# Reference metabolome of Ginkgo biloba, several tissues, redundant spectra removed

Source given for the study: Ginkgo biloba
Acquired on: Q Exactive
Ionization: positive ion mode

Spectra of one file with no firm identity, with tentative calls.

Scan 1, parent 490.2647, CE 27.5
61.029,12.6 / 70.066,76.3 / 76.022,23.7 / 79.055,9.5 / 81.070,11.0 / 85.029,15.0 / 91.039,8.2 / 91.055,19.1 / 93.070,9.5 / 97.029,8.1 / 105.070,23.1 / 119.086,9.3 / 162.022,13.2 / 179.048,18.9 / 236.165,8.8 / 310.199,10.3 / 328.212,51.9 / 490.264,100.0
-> Neutral losses: C6H10O5 to 328.212. By mass alone: 119.086 C9H11+, 105.070 C8H9+, 97.029 C5H5O2+, 93.070 C7H9+, 91.055 C7H7+, 91.039 C3H7O3+, 85.029 C4H5O2+, 81.070 C6H9+, 79.055 C6H7+, 61.029 C2H5O2+. Possible markers: 91.055 (benzyl or tropylium). Formula: undetermined. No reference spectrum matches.

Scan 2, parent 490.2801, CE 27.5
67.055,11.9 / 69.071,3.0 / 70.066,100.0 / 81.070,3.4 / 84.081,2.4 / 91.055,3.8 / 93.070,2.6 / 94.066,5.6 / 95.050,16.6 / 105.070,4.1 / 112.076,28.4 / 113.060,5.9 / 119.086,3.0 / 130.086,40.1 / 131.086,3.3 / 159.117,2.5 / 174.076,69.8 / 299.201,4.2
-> By mass alone: 174.076 C7H12NO4+, 130.086 C6H12NO2+, 113.060 C6H9O2+, 112.076 C6H10NO+, 95.050 C6H7O+, 94.066 C6H8N+. Formula: undetermined. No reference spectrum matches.

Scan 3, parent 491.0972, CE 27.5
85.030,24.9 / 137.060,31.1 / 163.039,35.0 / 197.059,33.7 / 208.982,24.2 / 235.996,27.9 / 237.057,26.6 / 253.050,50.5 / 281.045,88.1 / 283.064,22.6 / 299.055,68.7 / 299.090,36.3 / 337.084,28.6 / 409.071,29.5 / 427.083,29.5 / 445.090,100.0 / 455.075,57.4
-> Ion formula probably C26H19O10+.
Peaks: 137.060 = C8H9O2+ | 163.039 = C9H7O3+ | 197.059 = C13H9O2+ | 253.050 = C15H9O4+ | 281.045 = C16H9O5+ | 299.055 = C16H11O6+ loss of C10H8O4 | 409.071 = C25H13O6+ loss of CH6O4 | 427.083 = C25H15O7+ loss of CH2O2 + H2O | 455.075 = C26H15O8+ loss of 2 H2O
Possible structures for C26H18O10 [M+H]+ (probability): 0.16 COc1cccc(-c2oc3cc(O)c4c(=O)c(O)c(-c5ccc(O)c(O)c5)oc4c3c2CC(=O)O)c1 | 0.12 COc1c2c(c(O)c3c1C(=O)c1c(cc(O)c(C)c1O)C3=O)-c1c(cc3c(c1O)C(=O)OC3O)CC2 | 0.72 something else

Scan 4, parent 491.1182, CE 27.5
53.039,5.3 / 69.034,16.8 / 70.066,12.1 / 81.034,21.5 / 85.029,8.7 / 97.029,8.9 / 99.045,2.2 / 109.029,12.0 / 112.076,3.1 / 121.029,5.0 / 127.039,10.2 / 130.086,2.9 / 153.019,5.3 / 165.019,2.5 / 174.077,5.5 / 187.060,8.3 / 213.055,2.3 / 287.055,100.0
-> By mass alone: 127.039 C6H7O3+, 109.029 C6H5O2+, 97.029 C5H5O2+, 85.029 C4H5O2+. Formula: undetermined. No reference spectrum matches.

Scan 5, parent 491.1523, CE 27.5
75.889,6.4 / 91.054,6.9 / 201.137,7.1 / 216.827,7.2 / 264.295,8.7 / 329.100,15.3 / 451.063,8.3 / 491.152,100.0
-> Ion formula probably C22H28NaO11+.

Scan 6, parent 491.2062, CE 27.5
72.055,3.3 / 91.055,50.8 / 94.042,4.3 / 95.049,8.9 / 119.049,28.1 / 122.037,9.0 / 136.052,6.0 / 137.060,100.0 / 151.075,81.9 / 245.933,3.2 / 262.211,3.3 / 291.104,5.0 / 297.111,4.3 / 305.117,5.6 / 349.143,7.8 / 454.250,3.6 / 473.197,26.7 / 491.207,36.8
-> Ion formula probably C29H31O7+.
Peaks: 91.055 = C7H7+ | 95.049 = C6H7O+ | 119.049 = C8H7O+ | 137.060 = C8H9O2+ | 151.075 = C9H11O2+ | 305.117 = C20H17O3+ loss of C9H14O4 | 349.143 = C22H21O4+ loss of C7H10O3 | 473.197 = C29H29O6+ loss of H2O | 491.207 = precursor

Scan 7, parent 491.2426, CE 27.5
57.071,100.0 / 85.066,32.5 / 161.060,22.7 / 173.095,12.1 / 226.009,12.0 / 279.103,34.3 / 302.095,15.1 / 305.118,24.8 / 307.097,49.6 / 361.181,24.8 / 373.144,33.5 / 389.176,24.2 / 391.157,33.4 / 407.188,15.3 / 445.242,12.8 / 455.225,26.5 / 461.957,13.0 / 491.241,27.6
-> Ion formula probably C30H35O6+.
Peaks: 57.071 = C4H9+ | 85.066 = C5H9O+ | 161.060 = C10H9O2+ | 302.095 = C20H14O3+• | 305.118 = C20H17O3+ loss of C10H18O3 | 307.097 = C19H15O4+ loss of C11H20O2 | 361.181 = C24H25O3+ loss of C6H10O3 | 373.144 = C24H21O4+ loss of C6H14O2 | 389.176 = C25H25O4+ loss of C5H10O2 | 491.241 = precursor

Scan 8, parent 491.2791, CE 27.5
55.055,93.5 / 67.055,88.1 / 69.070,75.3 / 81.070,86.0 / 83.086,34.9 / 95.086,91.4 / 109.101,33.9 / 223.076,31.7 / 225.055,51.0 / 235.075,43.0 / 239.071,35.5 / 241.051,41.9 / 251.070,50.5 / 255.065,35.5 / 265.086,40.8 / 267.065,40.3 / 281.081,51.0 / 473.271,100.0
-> Ion formula probably C31H39O5+.
Peaks: 55.055 = C4H7+ | 67.055 = C5H7+ | 69.070 = C5H9+ | 81.070 = C6H9+ | 83.086 = C6H11+ | 95.086 = C7H11+ | 109.101 = C8H13+ | 223.076 = C15H11O2+ | 225.055 = C14H9O3+ | 235.075 = C16H11O2+ | 239.071 = C15H11O3+ | 241.051 = C14H9O4+ | 251.070 = C16H11O3+ | 255.065 = C15H11O4+ | 265.086 = C17H13O3+ | 267.065 = C16H11O4+ | 281.081 = C17H13O4+

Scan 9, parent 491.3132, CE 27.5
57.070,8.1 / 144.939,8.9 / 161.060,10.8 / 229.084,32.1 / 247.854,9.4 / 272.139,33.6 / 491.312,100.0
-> Ion formula probably C30H44NaO4+.
Peaks: 57.070 = C4H9+ | 161.060 = C10H9O2+ | 229.084 = C12H14NaO3+ | 272.139 = C15H21NaO3+• | 491.312 = precursor

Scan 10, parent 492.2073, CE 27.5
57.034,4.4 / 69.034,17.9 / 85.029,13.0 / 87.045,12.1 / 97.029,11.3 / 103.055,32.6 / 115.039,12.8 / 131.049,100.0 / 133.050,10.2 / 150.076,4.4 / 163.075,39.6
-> [M+NH4]+ of C21H30O12; a weak lead is COc1cc(C=CCO)ccc1OC1OC(COC2OCC(O)(CO)C2O)C(O)C(O)C1O or something close to it.
Peaks: 57.034 = C3H5O+ | 69.034 = C4H5O+ | 85.029 = C4H5O2+ | 87.045 = C4H7O2+ | 97.029 = C5H5O2+ | 103.055 = C8H7+ | 115.039 = C5H7O3+ | 131.049 = C9H7O+ | 133.050 = C5H9O4+ | 150.076 = C5H12NO4+ | 163.075 = C10H11O2+
Possible structures for C21H30O12 [M+NH4]+ (probability): 0.06 COc1cc(C=CCO)ccc1OC1OC(CO)C(O)C(OC2OCC(O)(CO)C2O)C1O | 0.04 COc1cc(C=CCOC2OC(COC3OCC(O)(CO)C3O)C(O)C(O)C2O)ccc1O | 0.04 COc1cc(C=CCO)ccc1OC1OC(COC2OCC(O)(CO)C2O)C(O)C(O)C1O | 0.86 something else

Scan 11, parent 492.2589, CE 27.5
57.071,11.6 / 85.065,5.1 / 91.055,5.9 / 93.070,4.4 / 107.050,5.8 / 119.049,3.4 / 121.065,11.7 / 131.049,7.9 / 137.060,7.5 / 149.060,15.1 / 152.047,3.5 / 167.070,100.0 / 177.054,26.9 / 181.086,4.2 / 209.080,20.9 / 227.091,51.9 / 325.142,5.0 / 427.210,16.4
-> Ion formula probably C26H38NO8+.
Peaks: 57.071 = C4H9+ | 85.065 = C5H9O+ | 91.055 = C7H7+ | 93.070 = C7H9+ | 107.050 = C7H7O+ | 121.065 = C8H9O+ | 131.049 = C9H7O+ | 137.060 = C8H9O2+ | 149.060 = C9H9O2+ | 167.070 = C9H11O3+ | 177.054 = C10H9O3+ | 181.086 = C10H13O3+ | 209.080 = C11H13O4+ | 227.091 = C11H15O5+

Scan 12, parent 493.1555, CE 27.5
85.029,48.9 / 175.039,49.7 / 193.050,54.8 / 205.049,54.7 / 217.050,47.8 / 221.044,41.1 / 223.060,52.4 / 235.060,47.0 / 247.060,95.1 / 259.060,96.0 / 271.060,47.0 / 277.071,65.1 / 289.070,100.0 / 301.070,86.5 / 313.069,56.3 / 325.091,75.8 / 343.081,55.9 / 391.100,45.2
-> By mass alone: 85.029 C4H5O2+. Formula: undetermined. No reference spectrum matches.

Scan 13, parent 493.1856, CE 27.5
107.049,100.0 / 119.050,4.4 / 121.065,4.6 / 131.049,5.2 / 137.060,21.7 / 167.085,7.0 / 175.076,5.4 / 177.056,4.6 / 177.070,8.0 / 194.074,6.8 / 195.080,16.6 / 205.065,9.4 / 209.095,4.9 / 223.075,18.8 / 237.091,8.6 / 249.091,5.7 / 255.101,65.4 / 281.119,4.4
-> Ion C28H29O8+, likely [M+H]+ of C28H28O8; structure open.
Peaks: 107.049 = C7H7O+ | 119.050 = C8H7O+ | 121.065 = C8H9O+ | 131.049 = C9H7O+ | 137.060 = C8H9O2+ | 167.085 = C13H11+ | 175.076 = C11H11O2+ | 177.056 = C10H9O3+ | 177.070 = C14H9+ | 195.080 = C14H11O+ | 205.065 = C15H9O+ | 237.091 = C16H13O2+ | 249.091 = C17H13O2+ | 255.101 = C16H15O3+

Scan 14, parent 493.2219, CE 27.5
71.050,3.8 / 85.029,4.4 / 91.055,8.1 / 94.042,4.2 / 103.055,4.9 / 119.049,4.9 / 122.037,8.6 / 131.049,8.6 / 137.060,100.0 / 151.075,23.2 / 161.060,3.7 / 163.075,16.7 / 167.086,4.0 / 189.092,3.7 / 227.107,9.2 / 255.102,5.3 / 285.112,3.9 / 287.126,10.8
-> Ion formula probably C29H33O7+.
Peaks: 85.029 = C4H5O2+ | 91.055 = C7H7+ | 103.055 = C8H7+ | 119.049 = C8H7O+ | 131.049 = C9H7O+ | 137.060 = C8H9O2+ | 151.075 = C9H11O2+ | 163.075 = C10H11O2+ | 167.086 = C13H11+ | 227.107 = C15H15O2+ | 255.102 = C16H15O3+

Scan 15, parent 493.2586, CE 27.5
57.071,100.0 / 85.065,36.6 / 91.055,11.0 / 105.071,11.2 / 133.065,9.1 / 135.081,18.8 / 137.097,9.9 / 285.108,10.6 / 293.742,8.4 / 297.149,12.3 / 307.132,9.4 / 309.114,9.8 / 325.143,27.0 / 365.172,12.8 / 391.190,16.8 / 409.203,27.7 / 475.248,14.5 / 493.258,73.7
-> Ion formula probably C30H37O6+.
Peaks: 57.071 = C4H9+ | 85.065 = C5H9O+ | 91.055 = C7H7+ | 105.071 = C8H9+ | 133.065 = C9H9O+ | 135.081 = C9H11O+ | 137.097 = C9H13O+ | 297.149 = C19H21O3+ loss of C11H16O3 | 325.143 = C20H21O4+ loss of C10H16O2 | 391.190 = C25H27O4+ loss of C5H10O2 | 475.248 = C30H35O5+ loss of H2O | 493.258 = precursor
